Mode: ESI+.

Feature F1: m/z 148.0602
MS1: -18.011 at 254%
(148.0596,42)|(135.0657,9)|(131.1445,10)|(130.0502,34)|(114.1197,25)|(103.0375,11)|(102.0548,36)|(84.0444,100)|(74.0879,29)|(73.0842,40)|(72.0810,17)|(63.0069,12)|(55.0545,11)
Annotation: [M+H]+ of C5H9NO4; best candidate, uncertain: glutamic acid, NC(CCC(=O)O)C(=O)O. This scan alone may not settle the call. RT = 608 s Energy setting: 30.
Structure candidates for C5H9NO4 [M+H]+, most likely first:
- 0.68 glutamic acid, NC(CCC(=O)O)C(=O)O
- 0.04 4-amino-4-formyloxybutanoic acid, NC(CCC(=O)O)OC=O
- 0.03 4,5-dihydroxypyrrolidine-2-carboxylic acid, O=C(O)C1CC(O)C(O)N1
- 0.25 not listed

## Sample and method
Source: Arabidopsis thaliana
Mass spectrometer: Thermo Q Exactive HF hybrid Orbitrap
Sample: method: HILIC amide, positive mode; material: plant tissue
Data set: Arabidopsis Nit1 knockout metabolomics
Repository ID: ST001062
